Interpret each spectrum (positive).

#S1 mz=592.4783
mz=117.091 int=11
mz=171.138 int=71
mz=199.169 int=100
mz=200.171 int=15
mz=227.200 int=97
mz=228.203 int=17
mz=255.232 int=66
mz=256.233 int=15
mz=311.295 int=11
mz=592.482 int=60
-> Candidate ion formulas, none certain: C32H66NO8+ (67% of fragment height). Under C32H66NO8+: peaks explained: 311.295 C20H39O2+, 255.232 C16H31O2+, 227.200 C14H27O2+, 199.169 C12H23O2+, 171.138 C10H19O2+, 117.091 C6H13O2+. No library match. Retention 523 s.

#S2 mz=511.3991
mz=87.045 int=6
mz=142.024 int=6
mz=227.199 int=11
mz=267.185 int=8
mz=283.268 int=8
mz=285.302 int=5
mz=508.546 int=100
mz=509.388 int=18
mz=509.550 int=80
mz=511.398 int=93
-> Best ion formula, uncertain: C28H56NaO6+. This scan alone may not settle the call. Much of the strong signal is not assigned to this ion. Retention 529 s.

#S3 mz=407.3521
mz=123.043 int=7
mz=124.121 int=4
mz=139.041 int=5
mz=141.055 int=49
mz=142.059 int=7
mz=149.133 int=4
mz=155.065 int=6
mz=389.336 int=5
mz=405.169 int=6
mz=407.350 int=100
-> Best ion formula, uncertain: C26H47O3+. Retention 524 s.
Peak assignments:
  m/z 407.350 C26H47O3+ precursor
  m/z 149.133 C11H17+
  m/z 141.055 C7H9O3+
  m/z 123.043 C7H7O2+

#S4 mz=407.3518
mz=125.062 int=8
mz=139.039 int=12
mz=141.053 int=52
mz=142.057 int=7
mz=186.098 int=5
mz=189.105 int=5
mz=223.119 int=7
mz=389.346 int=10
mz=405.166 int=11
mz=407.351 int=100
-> Best ion formula, uncertain: C26H47O3+. Retention 525 s.

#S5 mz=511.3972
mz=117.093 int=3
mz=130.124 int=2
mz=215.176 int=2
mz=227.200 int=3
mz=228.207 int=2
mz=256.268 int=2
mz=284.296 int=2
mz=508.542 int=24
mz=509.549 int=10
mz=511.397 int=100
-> Best ion formula, uncertain: C28H56NaO6+. This scan alone may not settle the call. Retention 521 s.

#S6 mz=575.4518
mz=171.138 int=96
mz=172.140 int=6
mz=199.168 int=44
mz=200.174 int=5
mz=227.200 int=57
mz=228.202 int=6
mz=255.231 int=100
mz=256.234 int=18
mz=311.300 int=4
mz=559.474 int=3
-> Best ion formula, uncertain: C32H63O8+. Retention 523 s.
Peak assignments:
  m/z 255.231 C16H31O2+
  m/z 227.200 C14H27O2+
  m/z 199.168 C12H23O2+
  m/z 171.138 C10H19O2+
Possible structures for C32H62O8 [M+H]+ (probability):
  CCCCCCCCCCCCCC(=O)OCCOCCOCCOCCOCCOC(=O)CCCCCCC (in silico): 0.16
  something else: 0.84

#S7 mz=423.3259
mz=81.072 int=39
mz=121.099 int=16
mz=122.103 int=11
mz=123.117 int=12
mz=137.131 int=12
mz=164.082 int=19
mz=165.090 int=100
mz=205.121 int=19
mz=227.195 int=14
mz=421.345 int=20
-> Best ion formula, uncertain: C29H43O2+. Class: Prenol lipids. Retention 524 s.
Peak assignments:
  m/z 205.121 C13H17O2+
  m/z 165.090 C10H13O2+
  m/z 137.131 C10H17+
  m/z 123.117 C9H15+
Possible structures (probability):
  Vatiquinone, CC(C)=CCCC(C)=CCCC(C)=CCCC(C)(O)CCC1=C(C)C(=O)C(C)=C(C)C1=O as [M+H-H2O]+: 0.30
  CC(C)=CCCC(C)=CC=CC(C)=CCCC1(C)CCc2c(C)c(O)c(C)c(C)c2O1 as [M+H]+: 0.09
  something else: 0.61

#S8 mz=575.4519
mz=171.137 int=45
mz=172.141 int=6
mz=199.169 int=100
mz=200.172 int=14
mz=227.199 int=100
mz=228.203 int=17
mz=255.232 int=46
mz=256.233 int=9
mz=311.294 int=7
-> Likely CCCCCCCCCCCC(=O)OCCOCCOCCOCCOCCOC(=O)CCCCCCCCC or a close isomer (C32H62O8, [M+H]+). Class: Glycerolipids. Retention 523 s.
Peak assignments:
  m/z 311.294 C20H39O2+
  m/z 255.232 C16H31O2+
  m/z 227.199 C14H27O2+
  m/z 199.169 C12H23O2+
  m/z 171.137 C10H19O2+
Possible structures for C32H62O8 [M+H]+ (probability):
  CCCCCCCCCCCC(=O)OCCOCCOCCOCCOCCOC(=O)CCCCCCCCC: 0.71
  something else: 0.29

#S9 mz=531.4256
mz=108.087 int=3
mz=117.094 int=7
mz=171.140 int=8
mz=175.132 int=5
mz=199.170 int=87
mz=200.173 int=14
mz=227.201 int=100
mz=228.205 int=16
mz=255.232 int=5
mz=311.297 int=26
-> Best ion formula, uncertain: C30H59O7+. This scan alone may not settle the call. Retention 525 s.
Peak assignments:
  m/z 255.232 C16H31O2+
  m/z 227.201 C14H27O2+
  m/z 199.170 C12H23O2+
  m/z 175.132 C9H19O3+

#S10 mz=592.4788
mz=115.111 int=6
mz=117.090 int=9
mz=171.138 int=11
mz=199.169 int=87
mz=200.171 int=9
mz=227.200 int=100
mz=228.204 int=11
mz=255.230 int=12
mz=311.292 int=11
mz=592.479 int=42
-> Best ion formula, uncertain: C32H66NO8+. Another ion of the same compound would help confirm this. Retention 522 s.
Peak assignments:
  m/z 592.479 C32H66NO8+ precursor
  m/z 311.292 C20H39O2+
  m/z 255.230 C16H31O2+
  m/z 227.200 C14H27O2+
  m/z 199.169 C12H23O2+
  m/z 171.138 C10H19O2+
  m/z 115.111 C7H15O+

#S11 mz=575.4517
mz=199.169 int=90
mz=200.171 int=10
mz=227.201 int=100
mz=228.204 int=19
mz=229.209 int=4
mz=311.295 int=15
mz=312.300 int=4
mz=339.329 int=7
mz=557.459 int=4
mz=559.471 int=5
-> Best ion formula, uncertain: C32H63O8+. This scan alone may not settle the call. Retention 521 s.
Peak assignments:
  m/z 311.295 C20H39O2+
  m/z 227.201 C14H27O2+
  m/z 199.169 C12H23O2+

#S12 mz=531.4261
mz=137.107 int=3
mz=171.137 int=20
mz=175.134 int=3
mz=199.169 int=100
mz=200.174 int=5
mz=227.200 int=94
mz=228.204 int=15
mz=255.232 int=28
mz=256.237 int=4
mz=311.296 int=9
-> Best ion formula, uncertain: C30H59O7+. Retention 526 s.
Peak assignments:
  m/z 255.232 C16H31O2+
  m/z 227.200 C14H27O2+
  m/z 199.169 C12H23O2+
  m/z 171.137 C10H19O2+
Possible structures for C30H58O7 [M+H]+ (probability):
  CCCCCCCCCCCC(=O)OCCOCCOCCOCCOC(=O)CCCCCCCCC: 0.48
  something else: 0.52

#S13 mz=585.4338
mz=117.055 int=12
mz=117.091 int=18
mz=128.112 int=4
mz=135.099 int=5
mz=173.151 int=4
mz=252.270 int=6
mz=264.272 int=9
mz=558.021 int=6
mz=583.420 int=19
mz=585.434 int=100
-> Small ions: 117.055 C5H9O3+. No formula scored well. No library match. Retention 525 s.

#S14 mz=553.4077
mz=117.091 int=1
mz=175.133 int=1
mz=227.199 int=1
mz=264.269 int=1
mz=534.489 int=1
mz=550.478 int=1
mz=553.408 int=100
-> Best ion formula, uncertain: C30H58NaO7+. This scan alone may not settle the call. Retention 526 s.

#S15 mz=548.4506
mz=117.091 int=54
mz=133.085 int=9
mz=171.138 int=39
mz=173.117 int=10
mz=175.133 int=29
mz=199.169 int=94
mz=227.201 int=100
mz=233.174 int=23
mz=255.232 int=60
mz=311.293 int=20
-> Ion formula C30H62NO7+; adduct and structure open. This scan alone may not settle the call. Retention 526 s.
Peak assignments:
  m/z 311.293 C20H39O2+
  m/z 255.232 C16H31O2+
  m/z 233.174 C12H25O4+
  m/z 227.201 C14H27O2+
  m/z 199.169 C12H23O2+
  m/z 175.133 C9H19O3+
  m/z 173.117 C9H17O3+
  m/z 171.138 C10H19O2+
  m/z 117.091 C6H13O2+

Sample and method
Sample origin: Homo sapiens
Instrument: maXis impact HD
Study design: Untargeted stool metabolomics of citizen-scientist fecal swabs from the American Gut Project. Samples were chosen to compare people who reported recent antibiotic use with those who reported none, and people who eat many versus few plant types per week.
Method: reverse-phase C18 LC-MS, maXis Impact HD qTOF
Extract: 90% ethanol-water
Material: stool (fecal swab)
Dataset: American Gut Phase 1 - Metabolomics
